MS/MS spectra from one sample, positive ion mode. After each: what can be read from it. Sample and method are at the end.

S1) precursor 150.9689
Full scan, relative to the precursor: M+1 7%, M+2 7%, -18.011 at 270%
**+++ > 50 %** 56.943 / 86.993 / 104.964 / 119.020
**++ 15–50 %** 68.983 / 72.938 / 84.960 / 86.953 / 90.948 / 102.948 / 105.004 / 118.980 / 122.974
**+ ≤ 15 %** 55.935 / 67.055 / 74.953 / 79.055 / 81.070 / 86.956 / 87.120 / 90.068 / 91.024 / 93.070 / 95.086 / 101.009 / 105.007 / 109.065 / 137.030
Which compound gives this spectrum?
Probably not a sample metabolite as such: iron adduct ion, FeC2H7O4+. Retention 7.9 min. Energy setting: 35.

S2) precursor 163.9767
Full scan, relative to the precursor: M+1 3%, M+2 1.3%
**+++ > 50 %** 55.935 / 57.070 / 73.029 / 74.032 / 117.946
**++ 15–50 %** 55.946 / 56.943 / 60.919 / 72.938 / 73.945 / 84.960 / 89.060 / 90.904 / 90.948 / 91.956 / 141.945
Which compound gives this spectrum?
Probably not a sample metabolite as such: iron adduct ion, FeC3H8O4+. Retention 7.9 min. Energy setting: 35.

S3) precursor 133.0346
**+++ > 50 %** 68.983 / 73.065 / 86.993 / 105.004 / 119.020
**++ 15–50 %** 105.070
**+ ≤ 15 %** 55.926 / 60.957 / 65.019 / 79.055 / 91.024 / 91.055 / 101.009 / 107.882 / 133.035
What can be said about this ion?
Probably not a sample metabolite as such: magnesium adduct ion, MgC3H9O4+. The spectrum may be mixed. Retention 7.9 min. Energy setting: 35.

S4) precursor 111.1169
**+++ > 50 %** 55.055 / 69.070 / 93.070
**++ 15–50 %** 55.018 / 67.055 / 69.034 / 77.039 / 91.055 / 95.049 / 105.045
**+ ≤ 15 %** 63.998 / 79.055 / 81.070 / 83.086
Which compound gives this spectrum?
Composition C8H15+; not identified further. The spectrum may be mixed. Retention 7.9 min. Energy setting: 35.

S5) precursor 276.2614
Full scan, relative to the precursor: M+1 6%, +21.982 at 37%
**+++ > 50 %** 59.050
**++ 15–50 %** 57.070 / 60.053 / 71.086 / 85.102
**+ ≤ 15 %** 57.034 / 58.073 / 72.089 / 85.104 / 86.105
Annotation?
C16H35O3+; most likely C16H34O3 as [M+H]+. No structure assigned. What was isolated is the M+1 isotope of that ion. Retention 7.9 min. Energy setting: 35.

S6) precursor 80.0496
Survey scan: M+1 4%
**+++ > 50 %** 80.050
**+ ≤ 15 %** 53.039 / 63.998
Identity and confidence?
Best ion formula, uncertain: C5H6N+. Retention 7.9 min. Energy setting: 35.

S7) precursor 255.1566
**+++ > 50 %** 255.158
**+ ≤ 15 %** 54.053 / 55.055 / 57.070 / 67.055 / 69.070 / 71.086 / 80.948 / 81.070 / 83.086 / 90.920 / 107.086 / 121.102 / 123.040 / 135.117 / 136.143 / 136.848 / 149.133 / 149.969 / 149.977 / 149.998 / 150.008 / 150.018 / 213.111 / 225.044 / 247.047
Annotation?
Best ion formula, uncertain: C12H24NaO4+. Another ion of the same compound would help confirm this. The spectrum may be mixed. Retention 7.9 min. Energy setting: 35.

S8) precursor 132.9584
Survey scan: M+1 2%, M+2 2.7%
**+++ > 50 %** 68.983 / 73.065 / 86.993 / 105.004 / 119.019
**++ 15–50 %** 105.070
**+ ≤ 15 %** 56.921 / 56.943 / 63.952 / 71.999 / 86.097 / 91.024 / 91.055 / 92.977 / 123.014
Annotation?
Unassigned. Retention 7.9 min. Energy setting: 35.

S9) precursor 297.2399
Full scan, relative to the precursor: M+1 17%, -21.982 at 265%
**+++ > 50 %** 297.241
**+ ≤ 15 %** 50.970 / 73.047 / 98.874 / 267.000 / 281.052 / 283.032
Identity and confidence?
Composition C16H34NaO3+; not identified further. Another ion of the same compound would help confirm this. Retention 7.9 min. Energy setting: 35.

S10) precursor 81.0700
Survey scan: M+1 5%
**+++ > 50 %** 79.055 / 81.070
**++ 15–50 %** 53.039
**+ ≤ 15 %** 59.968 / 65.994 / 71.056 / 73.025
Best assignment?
Composition C6H9+; not identified further. This scan alone may not settle the call. Retention 7.9 min. Energy setting: 35.

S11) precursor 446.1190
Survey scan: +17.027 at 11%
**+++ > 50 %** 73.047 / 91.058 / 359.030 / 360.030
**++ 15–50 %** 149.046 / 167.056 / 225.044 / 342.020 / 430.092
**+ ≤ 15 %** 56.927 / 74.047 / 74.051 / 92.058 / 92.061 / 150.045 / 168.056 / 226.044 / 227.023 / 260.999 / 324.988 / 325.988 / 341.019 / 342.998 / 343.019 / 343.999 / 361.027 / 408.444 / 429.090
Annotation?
Reads as siloxane background ion. Retention 7.9 min. Energy setting: 35.

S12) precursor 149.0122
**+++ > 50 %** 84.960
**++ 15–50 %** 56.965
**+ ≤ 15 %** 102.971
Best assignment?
Probably not a sample metabolite as such: calcium adduct ion, CaC3H9O4+. The spectrum may be mixed. Retention 7.9 min. Energy setting: 35.

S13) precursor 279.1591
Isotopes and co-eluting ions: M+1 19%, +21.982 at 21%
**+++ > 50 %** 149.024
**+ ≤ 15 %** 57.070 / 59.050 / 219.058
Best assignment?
Likely Dibutyl phthalate, CCCCOC(=O)c1ccccc1C(=O)OCCCC or a close isomer (C16H22O4, [M+H]+). Class: Benzene and substituted derivatives. Retention 7.9 min. Energy setting: 35.
Possible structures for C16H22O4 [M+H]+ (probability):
- Dibutyl phthalate, CCCCOC(=O)c1ccccc1C(=O)OCCCC: 0.82
- Diisobutyl phthalate, CC(C)COC(=O)c1ccccc1C(=O)OCC(C)C: 0.06
- other: 0.12

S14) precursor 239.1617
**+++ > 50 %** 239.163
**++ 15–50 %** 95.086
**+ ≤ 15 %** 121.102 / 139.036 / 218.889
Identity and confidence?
Best ion formula, uncertain: C12H24NaO3+. The spectrum may be mixed. Retention 7.9 min. Energy setting: 35.
Possible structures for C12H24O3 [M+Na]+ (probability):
- 3-hydroxylauric acid, CCCCCCCCCC(O)CC(=O)O: 0.41
- other: 0.59

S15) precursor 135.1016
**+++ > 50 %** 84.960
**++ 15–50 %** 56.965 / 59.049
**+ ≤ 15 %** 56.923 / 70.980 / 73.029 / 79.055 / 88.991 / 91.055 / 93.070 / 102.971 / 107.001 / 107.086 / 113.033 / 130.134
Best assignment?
Best ion formula, uncertain: C6H15O3+. Some main peaks are unassigned, so the spectrum may be mixed. The spectrum may be mixed. Retention 7.9 min. Energy setting: 35.

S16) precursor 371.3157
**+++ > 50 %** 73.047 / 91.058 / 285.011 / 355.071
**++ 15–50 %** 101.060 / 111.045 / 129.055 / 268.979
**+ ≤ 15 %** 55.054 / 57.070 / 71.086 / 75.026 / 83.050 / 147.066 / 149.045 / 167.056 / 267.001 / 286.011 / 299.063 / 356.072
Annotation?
Composition C22H43O4+; not identified further. Some main peaks are unassigned, so the spectrum may be mixed. The spectrum may be mixed. Retention 7.9 min. Energy setting: 35.

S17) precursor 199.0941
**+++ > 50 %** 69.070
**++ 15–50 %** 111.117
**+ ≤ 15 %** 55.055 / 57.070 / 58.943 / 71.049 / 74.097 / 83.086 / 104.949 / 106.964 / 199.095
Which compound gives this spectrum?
C8H16NaO4+; most likely C8H16O4 as [M+Na]+. No structure assigned. Another ion of the same compound would help confirm this. The spectrum may be mixed. Retention 7.9 min. Energy setting: 35.

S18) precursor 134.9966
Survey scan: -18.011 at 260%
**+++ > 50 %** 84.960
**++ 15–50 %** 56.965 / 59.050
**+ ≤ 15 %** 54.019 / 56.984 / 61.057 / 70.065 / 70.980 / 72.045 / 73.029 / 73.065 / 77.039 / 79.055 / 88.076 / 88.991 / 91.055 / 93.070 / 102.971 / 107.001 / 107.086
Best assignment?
Reads as metal adduct ion. Retention 7.9 min. Energy setting: 35.

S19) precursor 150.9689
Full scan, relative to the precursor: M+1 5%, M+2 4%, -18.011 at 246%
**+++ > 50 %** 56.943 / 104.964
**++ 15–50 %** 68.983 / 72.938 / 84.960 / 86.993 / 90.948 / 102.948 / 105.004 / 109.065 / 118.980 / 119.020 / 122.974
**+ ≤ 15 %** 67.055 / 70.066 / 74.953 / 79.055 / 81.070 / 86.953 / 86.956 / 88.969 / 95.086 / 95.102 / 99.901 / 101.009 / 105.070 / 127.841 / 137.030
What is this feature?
Probably not a sample metabolite as such: iron adduct ion, FeC2H7O4+. Retention 7.9 min. Energy setting: 35.

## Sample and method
Sample origin: Vibrio cholerae
Mass spectrometer: Thermo Fusion Orbitrap
Sample: method: rp pos; material: bacterial cells; strain: N16961 background; genotype: wild type; sample source: Bacterial origin
Title: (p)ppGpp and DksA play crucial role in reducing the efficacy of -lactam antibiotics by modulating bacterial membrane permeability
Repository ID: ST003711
